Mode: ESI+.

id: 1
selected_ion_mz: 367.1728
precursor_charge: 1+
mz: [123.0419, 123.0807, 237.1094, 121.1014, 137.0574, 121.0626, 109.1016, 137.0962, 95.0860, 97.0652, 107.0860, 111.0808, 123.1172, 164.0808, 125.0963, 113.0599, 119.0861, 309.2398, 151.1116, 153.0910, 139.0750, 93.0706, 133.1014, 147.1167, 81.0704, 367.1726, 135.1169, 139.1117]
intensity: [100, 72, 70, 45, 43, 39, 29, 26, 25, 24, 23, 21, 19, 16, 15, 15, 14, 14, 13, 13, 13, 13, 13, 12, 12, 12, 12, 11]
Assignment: Likely formula C17H28O7 ([M+Na]+, ion C17H28NaO7+). A better scan would help confirm this. Retention time: 9.3 min.
Peak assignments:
  367.1726: C17H28NaO7+ precursor
  153.0910: C9H13O2+
  151.1116: C10H15O+
  147.1167: C11H15+
  139.1117: C9H15O+
  139.0750: C8H11O2+
  137.0574: C6H10NaO2+
  135.1169: C10H15+
  133.1014: C10H13+
  125.0963: C8H13O+
  123.1172: C9H15+
  123.0419: C5H8NaO2+
  121.0626: C6H10NaO+
  119.0861: C9H11+
  113.0599: C6H9O2+
  111.0808: C7H11O+
  109.1016: C8H13+
  107.0860: C8H11+
  97.0652: C6H9O+
  95.0860: C7H11+
  93.0706: C7H9+
  81.0704: C6H9+

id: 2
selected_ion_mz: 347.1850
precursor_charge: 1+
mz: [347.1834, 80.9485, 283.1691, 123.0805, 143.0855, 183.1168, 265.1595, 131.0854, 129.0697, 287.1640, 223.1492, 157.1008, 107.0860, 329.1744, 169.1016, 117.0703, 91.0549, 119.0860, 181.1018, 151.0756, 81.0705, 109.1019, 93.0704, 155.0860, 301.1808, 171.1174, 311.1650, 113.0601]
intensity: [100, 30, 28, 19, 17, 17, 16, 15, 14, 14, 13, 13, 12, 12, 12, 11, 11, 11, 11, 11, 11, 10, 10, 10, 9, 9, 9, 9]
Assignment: Precursor loses 2 H2O to 311.1650, CH2O2 to 301.1808, C2H4O2 to 287.1640, CH2O2 + H2O to 283.1691. By mass alone: 171.1174 C13H15+, 169.1016 C13H13+, 155.0860 C12H11+, 143.0855 C11H11+, 131.0854 C10H11+, 119.0860 C9H11+, 117.0703 C9H9+, 113.0601 C6H9O2+, 109.1019 C8H13+, 107.0860 C8H11+, 93.0704 C7H9+, 91.0549 C7H7+, 81.0705 C6H9+. Formula: undetermined. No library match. Retention time: 9.2 min.

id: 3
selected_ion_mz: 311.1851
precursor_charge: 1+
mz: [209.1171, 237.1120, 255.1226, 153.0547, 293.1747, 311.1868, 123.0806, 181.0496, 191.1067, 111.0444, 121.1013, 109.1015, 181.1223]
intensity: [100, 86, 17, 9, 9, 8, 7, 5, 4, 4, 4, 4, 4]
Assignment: Likely formula C17H26O5 ([M+H]+, ion C17H27O5+). Retention time: 9.1 min.
Peak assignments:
  311.1868: C17H27O5+ precursor
  293.1747: C17H25O4+ (loss of H2O)
  255.1226: C13H19O5+ (loss of C4H8)
  237.1120: C13H17O4+ (loss of C4H10O)
  209.1171: C12H17O3+ (loss of C5H10O2)
  191.1067: C12H15O2+ (loss of C5H12O3)
  181.1223: C11H17O2+ (loss of C6H10O3)
  181.0496: C9H9O4+ (loss of C8H18O)
  153.0547: C8H9O3+ (loss of C9H18O2)
  111.0444: C6H7O2+
  109.1015: C8H13+

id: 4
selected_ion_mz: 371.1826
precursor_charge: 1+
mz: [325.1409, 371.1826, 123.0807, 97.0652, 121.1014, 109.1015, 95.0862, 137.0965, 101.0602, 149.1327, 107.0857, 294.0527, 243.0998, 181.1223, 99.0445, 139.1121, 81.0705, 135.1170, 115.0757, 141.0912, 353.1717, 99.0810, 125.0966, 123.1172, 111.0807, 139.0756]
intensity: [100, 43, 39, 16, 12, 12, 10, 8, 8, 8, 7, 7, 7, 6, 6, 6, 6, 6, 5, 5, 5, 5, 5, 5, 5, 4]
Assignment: Tentative composition C20H28NaO5+. Retention time: 9.1 min.
Peak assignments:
  371.1826: C20H28NaO5+ precursor
  325.1409: C18H22NaO4+ (loss of C2H6O)
  243.0998: C13H16NaO3+ (loss of C7H12O2)
  181.1223: C11H17O2+ (loss of C9H11NaO3)
  149.1327: C11H17+
  141.0912: C8H13O2+
  139.1121: C9H15O+
  139.0756: C8H11O2+
  135.1170: C10H15+
  125.0966: C8H13O+
  123.1172: C9H15+
  115.0757: C6H11O2+
  111.0807: C7H11O+
  109.1015: C8H13+
  107.0857: C8H11+
  101.0602: C5H9O2+
  99.0810: C6H11O+
  99.0445: C5H7O2+
  97.0652: C6H9O+
  95.0862: C7H11+
  81.0705: C6H9+

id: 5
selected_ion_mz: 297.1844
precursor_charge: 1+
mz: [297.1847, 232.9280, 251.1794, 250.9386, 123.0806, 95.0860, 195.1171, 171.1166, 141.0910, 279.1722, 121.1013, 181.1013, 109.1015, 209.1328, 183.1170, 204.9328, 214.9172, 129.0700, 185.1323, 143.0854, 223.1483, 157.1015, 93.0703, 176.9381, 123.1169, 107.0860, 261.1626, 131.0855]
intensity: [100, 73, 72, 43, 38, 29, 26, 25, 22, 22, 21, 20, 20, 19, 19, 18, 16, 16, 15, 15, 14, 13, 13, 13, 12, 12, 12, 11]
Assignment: Composition C20H25O2+; not identified further. Retention time: 8.9 min.
Peak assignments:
  297.1847: C20H25O2+ precursor
  251.1794: C19H23+ (loss of CH2O2)
  223.1483: C17H19+ (loss of C3H6O2)
  209.1328: C16H17+ (loss of C4H8O2)
  195.1171: C15H15+ (loss of C5H10O2)
  185.1323: C14H17+ (loss of C6H8O2)
  183.1170: C14H15+ (loss of C6H10O2)
  181.1013: C14H13+ (loss of C6H12O2)
  171.1166: C13H15+ (loss of C7H10O2)
  157.1015: C12H13+ (loss of C8H12O2)
  143.0854: C11H11+ (loss of C9H14O2)
  141.0910: C8H13O2+ (loss of C12H12)
  131.0855: C10H11+ (loss of C10H14O2)
  129.0700: C10H9+ (loss of C10H16O2)
  123.1169: C9H15+ (loss of C11H10O2)
  109.1015: C8H13+ (loss of C12H12O2)
  107.0860: C8H11+ (loss of C12H14O2)
  95.0860: C7H11+
  93.0703: C7H9+

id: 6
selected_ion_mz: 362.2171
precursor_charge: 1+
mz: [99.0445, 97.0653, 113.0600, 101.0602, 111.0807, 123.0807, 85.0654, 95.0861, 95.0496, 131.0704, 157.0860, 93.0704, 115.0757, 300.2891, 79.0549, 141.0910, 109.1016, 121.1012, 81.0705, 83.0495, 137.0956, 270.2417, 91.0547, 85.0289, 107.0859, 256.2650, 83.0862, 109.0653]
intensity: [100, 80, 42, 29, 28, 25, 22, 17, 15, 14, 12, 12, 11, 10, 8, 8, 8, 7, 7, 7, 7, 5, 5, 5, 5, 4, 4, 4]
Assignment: Likely formula C17H28O7 ([M+NH4]+, ion C17H32NO7+). Retention time: 9.3 min.
Peak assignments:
  157.0860: C8H13O3+
  141.0910: C8H13O2+
  131.0704: C6H11O3+
  115.0757: C6H11O2+
  113.0600: C6H9O2+
  111.0807: C7H11O+
  109.1016: C8H13+
  109.0653: C7H9O+
  107.0859: C8H11+
  101.0602: C5H9O2+
  99.0445: C5H7O2+
  97.0653: C6H9O+
  95.0861: C7H11+
  95.0496: C6H7O+
  93.0704: C7H9+
  91.0547: C7H7+
  85.0654: C5H9O+
  85.0289: C4H5O2+
  83.0862: C6H11+
  83.0495: C5H7O+
  81.0705: C6H9+
  79.0549: C6H7+

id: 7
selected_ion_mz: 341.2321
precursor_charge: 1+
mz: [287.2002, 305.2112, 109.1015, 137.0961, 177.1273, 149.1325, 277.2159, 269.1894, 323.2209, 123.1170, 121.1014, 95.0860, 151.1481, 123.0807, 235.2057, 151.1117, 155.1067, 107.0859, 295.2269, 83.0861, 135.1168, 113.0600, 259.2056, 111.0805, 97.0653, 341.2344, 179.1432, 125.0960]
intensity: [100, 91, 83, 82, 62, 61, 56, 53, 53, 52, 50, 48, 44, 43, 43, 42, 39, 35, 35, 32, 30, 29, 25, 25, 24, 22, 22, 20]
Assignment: Composition C19H33O5+; not identified further. Retention time: 9.2 min.
Peak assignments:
  341.2344: C19H33O5+ precursor
  305.2112: C19H29O3+ (loss of 2 H2O)
  295.2269: C18H31O3+ (loss of CH2O2)
  259.2056: C18H27O+ (loss of CH6O4)
  235.2057: C16H27O+ (loss of C3H6O4)
  179.1432: C12H19O+ (loss of C7H14O4)
  177.1273: C12H17O+ (loss of C7H16O4)
  155.1067: C9H15O2+ (loss of C10H18O3)
  151.1481: C11H19+ (loss of C8H14O5)
  151.1117: C10H15O+ (loss of C9H18O4)
  149.1325: C11H17+ (loss of C8H16O5)
  135.1168: C10H15+
  125.0960: C8H13O+
  123.1170: C9H15+
  113.0600: C6H9O2+
  111.0805: C7H11O+
  109.1015: C8H13+
  107.0859: C8H11+
  97.0653: C6H9O+
  95.0860: C7H11+
  83.0861: C6H11+

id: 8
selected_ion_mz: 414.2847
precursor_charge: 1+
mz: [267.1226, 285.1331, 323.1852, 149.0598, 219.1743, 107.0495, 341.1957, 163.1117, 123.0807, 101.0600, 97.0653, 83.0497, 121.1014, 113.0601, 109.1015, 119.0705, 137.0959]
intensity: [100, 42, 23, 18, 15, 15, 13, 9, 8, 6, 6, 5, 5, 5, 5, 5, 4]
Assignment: Composition C22H40NO6+; not identified further. Much of the strong signal is not assigned to this ion. Retention time: 9.3 min.

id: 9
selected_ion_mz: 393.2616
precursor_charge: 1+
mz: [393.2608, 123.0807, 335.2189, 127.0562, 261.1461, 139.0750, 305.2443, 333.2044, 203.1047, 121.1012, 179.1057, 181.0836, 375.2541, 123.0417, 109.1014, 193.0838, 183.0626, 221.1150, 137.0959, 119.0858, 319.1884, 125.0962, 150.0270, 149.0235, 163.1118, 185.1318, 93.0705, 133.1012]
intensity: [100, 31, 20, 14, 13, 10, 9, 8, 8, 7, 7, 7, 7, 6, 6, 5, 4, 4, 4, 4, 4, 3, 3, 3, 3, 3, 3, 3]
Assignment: By mass alone: 163.1118 C11H15O+, 133.1012 C10H13+, 125.0962 C8H13O+, 119.0858 C9H11+, 109.1014 C8H13+, 93.0705 C7H9+. Formula: undetermined. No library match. Retention time: 9.1 min.

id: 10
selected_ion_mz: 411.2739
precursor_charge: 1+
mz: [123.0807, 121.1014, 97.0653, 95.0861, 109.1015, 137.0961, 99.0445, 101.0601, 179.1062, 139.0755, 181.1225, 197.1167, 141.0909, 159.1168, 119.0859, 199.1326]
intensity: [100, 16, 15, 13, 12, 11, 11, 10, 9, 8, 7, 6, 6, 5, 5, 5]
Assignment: Tentative composition C23H39O6+. Retention time: 9.5 min.
Peak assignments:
  199.1326: C11H19O3+
  181.1225: C11H17O2+
  159.1168: C12H15+
  141.0909: C8H13O2+
  139.0755: C8H11O2+
  119.0859: C9H11+
  109.1015: C8H13+
  101.0601: C5H9O2+
  99.0445: C5H7O2+
  97.0653: C6H9O+
  95.0861: C7H11+

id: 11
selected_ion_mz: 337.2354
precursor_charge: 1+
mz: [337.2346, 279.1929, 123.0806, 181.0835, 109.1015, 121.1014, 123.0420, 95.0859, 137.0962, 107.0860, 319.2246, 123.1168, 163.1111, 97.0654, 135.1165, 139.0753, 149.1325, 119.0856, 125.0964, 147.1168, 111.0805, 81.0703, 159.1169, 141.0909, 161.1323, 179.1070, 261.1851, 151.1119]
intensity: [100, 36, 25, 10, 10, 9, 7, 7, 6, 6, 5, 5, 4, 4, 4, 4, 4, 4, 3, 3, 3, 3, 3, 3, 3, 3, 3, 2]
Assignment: By mass alone: 159.1169 C12H15+, 149.1325 C11H17+, 147.1168 C11H15+, 141.0909 C8H13O2+, 125.0964 C8H13O+, 123.1168 C9H15+, 119.0856 C9H11+, 111.0805 C7H11O+, 109.1015 C8H13+, 107.0860 C8H11+, 97.0654 C6H9O+, 95.0859 C7H11+, 81.0703 C6H9+. Formula: undetermined. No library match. Retention time: 9.5 min.

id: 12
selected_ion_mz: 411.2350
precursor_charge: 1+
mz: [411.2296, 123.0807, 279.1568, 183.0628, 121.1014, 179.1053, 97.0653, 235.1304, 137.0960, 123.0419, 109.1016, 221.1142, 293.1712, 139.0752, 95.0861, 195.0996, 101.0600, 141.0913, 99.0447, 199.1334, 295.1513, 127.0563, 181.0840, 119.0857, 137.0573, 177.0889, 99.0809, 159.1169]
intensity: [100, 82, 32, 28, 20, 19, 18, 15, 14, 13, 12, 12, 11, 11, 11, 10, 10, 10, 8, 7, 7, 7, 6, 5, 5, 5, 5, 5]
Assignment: By mass alone: 159.1169 C12H15+, 141.0913 C8H13O2+, 119.0857 C9H11+, 109.1016 C8H13+, 101.0600 C5H9O2+, 99.0809 C6H11O+, 99.0447 C5H7O2+, 97.0653 C6H9O+, 95.0861 C7H11+. Tentative formulas, best first: C20H36NaO7+ (score 0.30, explains 84%). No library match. Retention time: 9.0 min.

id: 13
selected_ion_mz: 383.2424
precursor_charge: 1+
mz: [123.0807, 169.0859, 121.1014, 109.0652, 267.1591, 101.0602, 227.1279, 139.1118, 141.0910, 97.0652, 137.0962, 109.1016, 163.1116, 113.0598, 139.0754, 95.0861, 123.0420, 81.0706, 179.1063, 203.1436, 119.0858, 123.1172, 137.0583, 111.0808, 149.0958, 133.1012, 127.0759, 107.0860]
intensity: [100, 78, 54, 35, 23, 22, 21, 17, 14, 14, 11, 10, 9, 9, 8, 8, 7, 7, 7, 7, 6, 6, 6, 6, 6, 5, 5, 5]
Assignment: Likely formula C21H34O6 ([M+H]+, ion C21H35O6+). Retention time: 9.0 min.
Peak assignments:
  267.1591: C15H23O4+ (loss of C6H12O2)
  227.1279: C12H19O4+ (loss of C9H16O2)
  203.1436: C14H19O+ (loss of C7H16O5)
  179.1063: C11H15O2+
  169.0859: C9H13O3+
  163.1116: C11H15O+
  149.0958: C10H13O+
  141.0910: C8H13O2+
  139.1118: C9H15O+
  139.0754: C8H11O2+
  133.1012: C10H13+
  127.0759: C7H11O2+
  123.1172: C9H15+
  119.0858: C9H11+
  113.0598: C6H9O2+
  111.0808: C7H11O+
  109.1016: C8H13+
  109.0652: C7H9O+
  107.0860: C8H11+
  101.0602: C5H9O2+
  97.0652: C6H9O+
  95.0861: C7H11+
  81.0706: C6H9+

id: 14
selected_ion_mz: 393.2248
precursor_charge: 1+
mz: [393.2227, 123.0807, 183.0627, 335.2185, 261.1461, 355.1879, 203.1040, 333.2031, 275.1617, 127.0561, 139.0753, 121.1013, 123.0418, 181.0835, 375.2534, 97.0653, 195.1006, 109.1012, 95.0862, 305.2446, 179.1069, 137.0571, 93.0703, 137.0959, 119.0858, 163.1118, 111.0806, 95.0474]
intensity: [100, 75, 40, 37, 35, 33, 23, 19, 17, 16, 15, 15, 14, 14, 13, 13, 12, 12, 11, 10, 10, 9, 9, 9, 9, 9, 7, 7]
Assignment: By mass alone: 163.1118 C11H15O+, 119.0858 C9H11+, 111.0806 C7H11O+, 109.1012 C8H13+, 97.0653 C6H9O+, 95.0862 C7H11+, 93.0703 C7H9+. Formula: undetermined. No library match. Retention time: 9.2 min.

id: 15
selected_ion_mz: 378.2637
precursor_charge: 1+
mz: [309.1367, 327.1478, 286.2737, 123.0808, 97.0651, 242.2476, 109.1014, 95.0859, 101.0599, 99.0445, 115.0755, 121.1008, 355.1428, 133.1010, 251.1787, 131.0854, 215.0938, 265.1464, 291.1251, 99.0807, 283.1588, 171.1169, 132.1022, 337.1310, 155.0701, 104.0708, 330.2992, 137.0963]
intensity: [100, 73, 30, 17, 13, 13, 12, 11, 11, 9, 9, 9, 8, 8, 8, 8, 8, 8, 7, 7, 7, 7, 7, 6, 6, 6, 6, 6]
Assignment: Composition C22H36NO4+; not identified further. Retention time: 9.2 min.

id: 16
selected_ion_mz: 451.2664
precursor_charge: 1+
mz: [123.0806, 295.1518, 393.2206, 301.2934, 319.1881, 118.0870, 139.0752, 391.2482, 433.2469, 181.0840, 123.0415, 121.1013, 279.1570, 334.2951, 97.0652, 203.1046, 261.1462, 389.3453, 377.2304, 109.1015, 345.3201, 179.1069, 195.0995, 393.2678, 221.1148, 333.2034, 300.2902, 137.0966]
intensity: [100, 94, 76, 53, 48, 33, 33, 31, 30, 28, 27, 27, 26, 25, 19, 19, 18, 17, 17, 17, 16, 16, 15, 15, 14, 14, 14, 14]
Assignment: By mass alone: 118.0870 C5H12NO2+, 109.1015 C8H13+, 97.0652 C6H9O+. Formula: undetermined. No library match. Retention time: 9.1 min.

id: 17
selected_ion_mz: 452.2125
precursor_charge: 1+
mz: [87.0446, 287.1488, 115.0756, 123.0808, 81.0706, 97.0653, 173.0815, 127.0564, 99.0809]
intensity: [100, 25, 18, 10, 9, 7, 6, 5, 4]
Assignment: Tentative formulas, best first: C19H34NO11+ (score 0.90, explains 86%). If right, neutral C19H30O11, [M+NH4]+. Under C19H34NO11+: fragments: 287.1488 C14H23O6+, 173.0815 C8H13O4+, 115.0756 C6H11O2+, 99.0809 C6H11O+, 97.0653 C6H9O+, 87.0446 C4H7O2+, 81.0706 C6H9+. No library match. Retention time: 9.4 min.

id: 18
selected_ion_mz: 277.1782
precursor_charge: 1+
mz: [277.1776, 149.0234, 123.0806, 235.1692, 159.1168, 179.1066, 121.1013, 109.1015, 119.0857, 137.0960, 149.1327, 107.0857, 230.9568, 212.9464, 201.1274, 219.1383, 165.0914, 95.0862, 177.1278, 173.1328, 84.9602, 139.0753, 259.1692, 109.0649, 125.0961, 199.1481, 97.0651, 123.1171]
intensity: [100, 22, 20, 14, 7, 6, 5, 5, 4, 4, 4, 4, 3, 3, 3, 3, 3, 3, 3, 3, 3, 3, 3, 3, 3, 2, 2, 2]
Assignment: Tentative composition C15H26NaO3+. Retention time: 9.2 min.
Peak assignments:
  277.1776: C15H26NaO3+ precursor
  235.1692: C15H23O2+ (loss of H3NaO)
  199.1481: C15H19+ (loss of H7NaO3)
  179.1066: C11H15O2+ (loss of C4H11NaO)
  177.1278: C12H17O+ (loss of C3H9NaO2)
  173.1328: C13H17+ (loss of C2H9NaO3)
  165.0914: C10H13O2+ (loss of C5H13NaO)
  159.1168: C12H15+ (loss of C3H11NaO3)
  149.1327: C11H17+ (loss of C4H9NaO3)
  139.0753: C8H11O2+ (loss of C7H15NaO)
  125.0961: C8H13O+ (loss of C7H13NaO2)
  123.1171: C9H15+ (loss of C6H11NaO3)
  119.0857: C9H11+ (loss of C6H15NaO3)
  109.1015: C8H13+ (loss of C7H13NaO3)
  109.0649: C7H9O+ (loss of C8H17NaO2)
  107.0857: C8H11+ (loss of C7H15NaO3)
  97.0651: C6H9O+ (loss of C9H17NaO2)
  95.0862: C7H11+ (loss of C8H15NaO3)

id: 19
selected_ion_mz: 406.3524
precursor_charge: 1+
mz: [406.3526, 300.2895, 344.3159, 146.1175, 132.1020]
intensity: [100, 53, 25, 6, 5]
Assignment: Composition C22H48NO5+; not identified further. Retention time: 8.9 min.

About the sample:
Source given for the study: environmental samples
MS platform: Q Exactive
Run details: method: positive mode
Study: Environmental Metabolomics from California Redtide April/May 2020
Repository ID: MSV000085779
